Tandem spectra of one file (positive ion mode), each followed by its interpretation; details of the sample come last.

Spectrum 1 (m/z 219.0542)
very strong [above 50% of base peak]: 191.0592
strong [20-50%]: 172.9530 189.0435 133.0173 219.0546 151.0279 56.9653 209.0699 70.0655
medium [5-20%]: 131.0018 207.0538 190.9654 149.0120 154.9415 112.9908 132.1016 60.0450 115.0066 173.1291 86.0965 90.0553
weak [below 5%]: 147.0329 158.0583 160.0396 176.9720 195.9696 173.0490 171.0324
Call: Reads as calcium adduct ion (CaC7H15O5+). (p = 0.54). RT = 0.6 min

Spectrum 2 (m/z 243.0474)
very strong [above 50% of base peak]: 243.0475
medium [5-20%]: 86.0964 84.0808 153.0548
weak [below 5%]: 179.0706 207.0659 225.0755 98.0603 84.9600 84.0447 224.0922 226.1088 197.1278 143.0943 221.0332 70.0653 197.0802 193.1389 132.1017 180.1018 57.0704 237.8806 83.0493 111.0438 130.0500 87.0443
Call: By mass alone: 87.0443 C4H7O2+, 84.0447 C4H6NO+, 83.0493 C5H7O+, 57.0704 C4H9+. Possible markers: 84.0447 (glutamate or glutamine fragment). No formula scored well. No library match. RT = 0.6 min

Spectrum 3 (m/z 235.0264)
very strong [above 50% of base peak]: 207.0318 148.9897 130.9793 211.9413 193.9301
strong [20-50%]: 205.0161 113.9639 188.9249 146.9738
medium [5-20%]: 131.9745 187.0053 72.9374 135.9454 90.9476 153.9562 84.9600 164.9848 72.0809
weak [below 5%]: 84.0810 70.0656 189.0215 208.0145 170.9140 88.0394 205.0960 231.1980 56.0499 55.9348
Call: Reads as iron adduct ion (FeC7H15O5+). (p = 0.92). RT = 0.6 min

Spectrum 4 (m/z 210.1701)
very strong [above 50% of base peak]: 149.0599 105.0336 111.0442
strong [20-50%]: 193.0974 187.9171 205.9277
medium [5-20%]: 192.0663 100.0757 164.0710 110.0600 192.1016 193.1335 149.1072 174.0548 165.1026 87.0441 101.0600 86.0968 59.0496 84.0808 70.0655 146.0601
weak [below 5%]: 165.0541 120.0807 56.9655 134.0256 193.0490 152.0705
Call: Tentative composition C9H24NO4+. The call may need more than this one scan. Much of the strong signal is not assigned to this ion. RT = 0.6 min

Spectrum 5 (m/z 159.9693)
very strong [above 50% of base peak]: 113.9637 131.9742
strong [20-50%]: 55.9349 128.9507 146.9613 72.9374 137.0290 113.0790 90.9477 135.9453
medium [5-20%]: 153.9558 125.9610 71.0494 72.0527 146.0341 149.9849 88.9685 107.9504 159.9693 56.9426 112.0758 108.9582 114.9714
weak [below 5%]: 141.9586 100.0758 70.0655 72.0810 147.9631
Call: Reads as inorganic or metal-containing ion. (p = 0.80). RT = 0.6 min

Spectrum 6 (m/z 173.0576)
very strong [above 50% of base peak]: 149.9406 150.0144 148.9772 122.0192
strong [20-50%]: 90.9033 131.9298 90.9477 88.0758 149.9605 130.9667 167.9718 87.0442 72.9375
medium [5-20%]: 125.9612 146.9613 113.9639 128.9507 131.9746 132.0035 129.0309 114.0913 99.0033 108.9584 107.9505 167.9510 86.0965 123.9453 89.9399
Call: By mass alone: 87.0442 C4H7O2+. No formula scored well. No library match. RT = 0.6 min

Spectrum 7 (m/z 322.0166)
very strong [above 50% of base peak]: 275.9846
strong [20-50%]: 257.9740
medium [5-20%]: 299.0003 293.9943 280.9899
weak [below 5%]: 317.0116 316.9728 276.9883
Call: Reads as inorganic or metal-containing ion. (p = 0.80). RT = 0.6 min

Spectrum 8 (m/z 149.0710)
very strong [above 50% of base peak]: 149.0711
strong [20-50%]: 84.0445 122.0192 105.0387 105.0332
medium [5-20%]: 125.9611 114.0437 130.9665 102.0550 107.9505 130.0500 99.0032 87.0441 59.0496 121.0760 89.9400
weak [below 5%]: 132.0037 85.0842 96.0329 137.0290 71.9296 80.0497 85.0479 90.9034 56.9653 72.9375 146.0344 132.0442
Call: Tentative composition C8H9N2O+. RT = 0.6 min

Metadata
Organism or sample type: Homo sapiens
Acquired on: Q Exactive
Time: 10:00 h
Material: saliva
Extract: 80% methanol
Title: SEED - Saliva Dataset
